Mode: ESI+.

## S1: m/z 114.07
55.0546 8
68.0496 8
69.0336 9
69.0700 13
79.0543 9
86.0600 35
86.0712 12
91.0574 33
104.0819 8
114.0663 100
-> Not annotated. Retention 9.4 min.

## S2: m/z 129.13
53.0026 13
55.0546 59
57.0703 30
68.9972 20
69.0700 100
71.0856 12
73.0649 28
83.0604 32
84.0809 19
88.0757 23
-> No confident match or formula. Retention 9.5 min.

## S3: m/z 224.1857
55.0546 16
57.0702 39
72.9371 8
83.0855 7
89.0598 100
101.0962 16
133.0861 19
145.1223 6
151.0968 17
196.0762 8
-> By mass alone: 151.0968 C6H15O4+. Retention 9.5 min.

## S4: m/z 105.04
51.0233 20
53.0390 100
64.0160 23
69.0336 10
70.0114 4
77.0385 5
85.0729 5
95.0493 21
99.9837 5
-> Unassigned. Retention 9.5 min.

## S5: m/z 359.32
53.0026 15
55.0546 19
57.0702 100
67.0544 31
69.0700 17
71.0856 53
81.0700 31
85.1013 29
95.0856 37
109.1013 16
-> By mass alone: 109.1013 C8H13+, 95.0856 C7H11+, 85.1013 C6H13+, 81.0700 C6H9+, 71.0856 C5H11+, 69.0700 C5H9+, 67.0544 C5H7+, 57.0702 C4H9+, 55.0546 C4H7+. Retention 9.6 min.

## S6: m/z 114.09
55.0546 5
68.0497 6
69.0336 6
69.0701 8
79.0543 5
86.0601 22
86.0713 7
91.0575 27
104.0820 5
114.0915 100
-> By mass alone: 86.0713 C3H8N3+, 86.0601 C4H8NO+, 69.0701 C5H9+, 69.0336 C4H5O+, 68.0497 C4H6N+, 55.0546 C4H7+. Retention 9.6 min.

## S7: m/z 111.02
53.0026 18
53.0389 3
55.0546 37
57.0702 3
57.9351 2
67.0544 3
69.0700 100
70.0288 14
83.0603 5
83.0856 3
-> Unknown. Retention 9.7 min.

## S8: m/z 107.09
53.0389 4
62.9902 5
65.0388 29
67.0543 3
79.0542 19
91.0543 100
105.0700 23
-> Not annotated. Retention 9.7 min.

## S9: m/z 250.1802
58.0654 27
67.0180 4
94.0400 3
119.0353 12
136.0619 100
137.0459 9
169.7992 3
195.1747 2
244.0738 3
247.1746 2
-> By mass alone: 58.0654 C3H8N+. Retention 9.7 min.

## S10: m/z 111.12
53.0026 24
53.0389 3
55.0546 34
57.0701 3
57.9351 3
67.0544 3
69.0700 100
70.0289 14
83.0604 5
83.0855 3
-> No annotation. Retention 9.8 min.

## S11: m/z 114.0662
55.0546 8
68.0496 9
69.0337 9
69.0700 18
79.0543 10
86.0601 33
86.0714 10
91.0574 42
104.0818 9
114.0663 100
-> By mass alone: 86.0714 C3H8N3+, 86.0601 C4H8NO+, 69.0700 C5H9+, 69.0337 C4H5O+, 68.0496 C4H6N+, 55.0546 C4H7+. Retention 9.8 min.

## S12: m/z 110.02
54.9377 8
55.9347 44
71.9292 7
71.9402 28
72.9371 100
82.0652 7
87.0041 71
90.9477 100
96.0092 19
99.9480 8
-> Reads as inorganic or metal-containing ion. Retention 10.0 min.

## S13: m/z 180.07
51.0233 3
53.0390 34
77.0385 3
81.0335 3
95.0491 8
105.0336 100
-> Unassigned. Retention 10.0 min.

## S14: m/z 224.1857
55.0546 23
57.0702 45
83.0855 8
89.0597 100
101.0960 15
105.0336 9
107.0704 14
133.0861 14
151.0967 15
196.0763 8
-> By mass alone: 151.0967 C6H15O4+, 107.0704 C4H11O3+. Retention 10.1 min.

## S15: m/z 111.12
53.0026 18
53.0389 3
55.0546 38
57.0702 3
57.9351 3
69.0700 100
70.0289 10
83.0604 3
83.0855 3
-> Unassigned. Retention 10.1 min.

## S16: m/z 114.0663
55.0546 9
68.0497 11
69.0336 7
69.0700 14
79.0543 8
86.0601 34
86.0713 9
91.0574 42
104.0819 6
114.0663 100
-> By mass alone: 86.0713 C3H8N3+, 86.0601 C4H8NO+, 69.0700 C5H9+, 69.0336 C4H5O+, 68.0497 C4H6N+, 55.0546 C4H7+. Retention 10.1 min.

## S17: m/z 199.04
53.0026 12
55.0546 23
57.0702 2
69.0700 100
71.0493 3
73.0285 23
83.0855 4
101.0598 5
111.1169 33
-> By mass alone: 73.0285 C3H5O2+. Retention 10.2 min.

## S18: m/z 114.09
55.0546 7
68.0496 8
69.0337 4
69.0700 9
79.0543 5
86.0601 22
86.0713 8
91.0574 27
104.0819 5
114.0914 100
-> By mass alone: 86.0713 C3H8N3+, 86.0601 C4H8NO+, 69.0700 C5H9+, 69.0337 C4H5O+, 68.0496 C4H6N+, 55.0546 C4H7+. Retention 10.2 min.

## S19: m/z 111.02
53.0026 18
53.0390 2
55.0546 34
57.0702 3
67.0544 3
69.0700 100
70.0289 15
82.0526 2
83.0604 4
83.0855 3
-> Unassigned. Retention 10.2 min.

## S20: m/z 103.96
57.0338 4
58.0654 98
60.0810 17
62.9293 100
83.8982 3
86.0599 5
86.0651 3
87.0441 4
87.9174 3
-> Not annotated. Retention 10.2 min.

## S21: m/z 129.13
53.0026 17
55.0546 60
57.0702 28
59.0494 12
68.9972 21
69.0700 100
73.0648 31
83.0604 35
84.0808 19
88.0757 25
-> No annotation. Retention 10.2 min.

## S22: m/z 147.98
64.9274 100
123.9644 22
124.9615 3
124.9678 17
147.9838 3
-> Reads as inorganic or metal-containing ion. Retention 10.3 min.

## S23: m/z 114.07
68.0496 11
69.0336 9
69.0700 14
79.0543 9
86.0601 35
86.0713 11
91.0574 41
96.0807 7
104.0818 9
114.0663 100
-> Unassigned. Retention 10.3 min.

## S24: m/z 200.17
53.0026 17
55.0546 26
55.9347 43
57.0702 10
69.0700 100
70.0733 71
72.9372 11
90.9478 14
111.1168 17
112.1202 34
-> No confident match or formula. Retention 10.3 min.

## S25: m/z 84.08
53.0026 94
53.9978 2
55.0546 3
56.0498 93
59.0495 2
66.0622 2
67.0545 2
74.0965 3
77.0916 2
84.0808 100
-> By mass alone: 56.0498 C3H6N+. Retention 10.4 min.

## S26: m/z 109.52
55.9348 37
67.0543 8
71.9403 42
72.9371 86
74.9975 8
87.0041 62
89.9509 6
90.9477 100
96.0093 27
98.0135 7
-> Reads as inorganic or metal-containing ion. Retention 10.4 min.

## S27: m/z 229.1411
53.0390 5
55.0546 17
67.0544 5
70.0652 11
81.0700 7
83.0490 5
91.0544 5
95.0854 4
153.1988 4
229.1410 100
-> By mass alone: 70.0652 C4H8N+. Retention 10.4 min.

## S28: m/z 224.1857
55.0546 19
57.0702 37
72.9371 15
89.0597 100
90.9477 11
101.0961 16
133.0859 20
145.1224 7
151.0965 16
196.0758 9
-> By mass alone: 151.0965 C6H15O4+. Retention 10.4 min.

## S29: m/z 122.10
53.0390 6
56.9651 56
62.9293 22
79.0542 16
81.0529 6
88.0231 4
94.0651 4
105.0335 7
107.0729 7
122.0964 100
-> Unassigned. Retention 10.5 min.

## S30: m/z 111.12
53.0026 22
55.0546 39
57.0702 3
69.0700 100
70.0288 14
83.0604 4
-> Unknown. Retention 10.5 min.

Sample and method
Mass spectrometer: Q Exactive
Run type: standard
Method: MS/MS fragmentation, positive mode
Material: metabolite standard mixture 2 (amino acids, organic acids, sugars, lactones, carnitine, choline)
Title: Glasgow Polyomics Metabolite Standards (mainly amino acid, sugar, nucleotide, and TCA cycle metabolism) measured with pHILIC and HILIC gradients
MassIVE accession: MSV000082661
